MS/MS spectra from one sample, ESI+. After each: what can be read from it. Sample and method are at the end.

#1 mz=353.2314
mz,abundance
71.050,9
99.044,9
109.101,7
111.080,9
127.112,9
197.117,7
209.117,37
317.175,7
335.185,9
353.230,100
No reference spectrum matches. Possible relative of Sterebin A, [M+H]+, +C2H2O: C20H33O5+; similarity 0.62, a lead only. Tentative formulas, best first: C20H33O5+ (score 0.20, explains 81%). By mass alone: 127.112 C8H15O+, 111.080 C7H11O+, 109.101 C8H13+, 99.044 C5H7O2+, 71.050 C4H7O+. RT 225 s.

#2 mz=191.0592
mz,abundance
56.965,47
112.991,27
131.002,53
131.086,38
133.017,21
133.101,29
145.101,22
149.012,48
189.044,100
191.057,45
Reads as calcium adduct ion (CaC6H15O4+). RT 228 s.

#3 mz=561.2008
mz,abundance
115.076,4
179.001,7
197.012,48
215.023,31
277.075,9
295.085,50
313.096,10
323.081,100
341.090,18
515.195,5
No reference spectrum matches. Tentative formulas, best first: C25H37O12S+ (score 0.11, explains 82%). RT 228 s.

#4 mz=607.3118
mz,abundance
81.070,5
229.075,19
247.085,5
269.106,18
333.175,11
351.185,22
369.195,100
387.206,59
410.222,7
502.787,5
Tentative composition C33H43N4O7+. This scan alone may not settle the call. RT 229 s.

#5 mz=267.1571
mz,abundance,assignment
81.070,8,C6H9+
95.049,6,C6H7O+
99.080,6,C6H11O+
107.086,6,C8H11+
109.101,6,C8H13+
119.086,6,C9H11+
209.117,12,
231.139,5,
249.148,9,
267.157,100,C13H24NaO4+ (precursor)
Tentative composition C13H24NaO4+. This spectrum alone may not be enough to confirm it. RT 230 s.
Structure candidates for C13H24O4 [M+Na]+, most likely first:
- Brassylic acid, O=C(O)CCCCCCCCCCCC(=O)O (23%)
- CC(C)C(O)C1(C)CCC(C(=O)O)C(C)(C)O1 (3%)
- other (74%)

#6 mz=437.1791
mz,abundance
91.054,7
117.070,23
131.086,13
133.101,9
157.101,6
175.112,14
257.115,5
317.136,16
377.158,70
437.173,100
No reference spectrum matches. Tentative formulas, best first: C20H30NaO9+ (score 0.16, explains 97%). Neutral losses: C2H4O2 to 377.158. By mass alone: 157.101 C12H13+, 133.101 C10H13+, 131.086 C10H11+, 117.070 C9H9+, 91.054 C7H7+. RT 231 s.

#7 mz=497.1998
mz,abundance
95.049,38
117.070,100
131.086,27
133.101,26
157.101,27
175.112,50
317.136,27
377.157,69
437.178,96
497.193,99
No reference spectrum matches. Tentative formulas, best first: C17H38O14P+ (score 0.37, explains 93%); C22H34NaO11+ (score 0.33, explains 97%); C28H33O6S+ (score 0.27, explains 92%). Neutral losses: C2H4O2 to 437.178, C6H12O6 to 317.136. By mass alone: 157.101 C12H13+, 133.101 C10H13+, 131.086 C10H11+, 117.070 C9H9+, 95.049 C6H7O+. RT 232 s.

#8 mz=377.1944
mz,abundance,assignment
71.050,7,C4H7O+
99.044,9,C5H7O2+
107.086,7,C8H11+
121.101,7,C9H13+
125.096,14,C8H13O+
127.112,16,C8H15O+
133.101,6,C10H13+
147.117,7,C11H15+
155.107,13,C9H15O2+
377.194,100,C19H30NaO6+ (precursor)
Tentatively CC(=O)OC1C(O)C(C)(O)C(C=CC(=O)O)C2(C)CCCC(C)(C)C12 or a related isomer (C19H30O6, [M+Na]+). This scan alone may not settle the call. RT 233 s.
Structure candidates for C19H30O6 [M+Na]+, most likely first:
- CC(=O)OC1C(O)C(C)(O)C(C=CC(=O)O)C2(C)CCCC(C)(C)C12 (35%)
- other (65%)

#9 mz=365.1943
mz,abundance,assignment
93.070,9,C7H9+
95.049,8,C6H7O+
99.044,8,C5H7O2+
107.086,10,C8H11+
123.042,13,C5H8NaO2+
127.112,9,C8H15O+
141.055,12,C7H9O3+
145.101,8,C11H13+
149.058,8,C7H10NaO2+
365.193,100,C18H30NaO6+ (precursor)
Tentative composition C18H30NaO6+. This scan alone may not settle the call. RT 234 s.

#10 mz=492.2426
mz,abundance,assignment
91.054,18,C7H7+
95.049,49,C6H7O+
105.070,16,C8H9+
117.070,90,C9H9+
131.086,23,C10H11+
133.101,30,C10H13+
157.102,31,C12H13+
175.112,100,C12H15O+
235.133,48,C14H19O3+
330.265,20,C18H36NO4+
Ion C22H38NO11+, likely [M+NH4]+ of C22H34O11; structure open. RT 234 s.

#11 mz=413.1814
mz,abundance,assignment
81.070,10,C6H9+
89.060,29,C4H9O2+
95.086,13,C7H11+
105.033,16,C7H5O+
115.039,13,C5H7O3+
123.080,10,C8H11O+
125.096,15,C8H13O+
149.060,100,C9H9O2+
151.076,10,C9H11O2+
193.086,9,C11H13O3+
Ion C20H29O9+, likely [M+H]+ of C20H28O9; structure open. RT 235 s.

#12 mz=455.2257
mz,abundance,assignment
83.086,2,C6H11+
97.101,5,C7H13+
107.085,2,C8H11+
125.096,8,C8H13O+
171.102,1,C9H15O3+
189.112,7,C9H17O4+
211.094,26,C9H16NaO4+
245.139,6,C12H21O5+
267.121,19,C12H20NaO5+
455.225,100,C21H36NaO9+ (precursor)
Tentative composition C21H36NaO9+. RT 235 s.

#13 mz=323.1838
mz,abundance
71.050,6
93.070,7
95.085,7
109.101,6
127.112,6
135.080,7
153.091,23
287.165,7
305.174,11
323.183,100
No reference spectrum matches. No confident formula. Neutral losses: H2O to 305.174. By mass alone: 135.080 C9H11O+, 127.112 C8H15O+, 109.101 C8H13+, 95.085 C7H11+, 93.070 C7H9+, 71.050 C4H7O+. RT 238 s.

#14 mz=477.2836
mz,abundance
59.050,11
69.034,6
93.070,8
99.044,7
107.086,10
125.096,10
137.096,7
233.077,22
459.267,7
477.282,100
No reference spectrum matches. No confident formula. By mass alone: 137.096 C9H13O+, 125.096 C8H13O+, 107.086 C8H11+, 99.044 C5H7O2+, 93.070 C7H9+, 69.034 C4H5O+, 59.050 C3H7O+. RT 238 s.

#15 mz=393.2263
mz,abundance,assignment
93.070,10,C7H9+
99.044,12,C5H7O2+
107.086,11,C8H11+
125.096,16,C8H13O+
127.112,12,C8H15O+
163.112,11,C11H15O+
205.122,10,C13H17O2+
259.133,49,
317.177,11,
393.224,100,C20H34NaO6+ (precursor)
Tentative composition C20H34NaO6+. Another ion of the same compound would help confirm this. RT 238 s.

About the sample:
Source: Homo sapiens
MS platform: Q Exactive
Preparation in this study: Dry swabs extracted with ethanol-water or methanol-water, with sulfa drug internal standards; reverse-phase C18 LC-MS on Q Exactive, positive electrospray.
Sample metadata: material: skin swab; clinical group: Staphylococcus aureus device infection; extract: ethanol-water (1:1); method: C18 reverse phase, positive ESI, Q Exactive; time: day 15; treatment: bacteriophage therapy with antibiotics
Title: Bacteriophage
Accession: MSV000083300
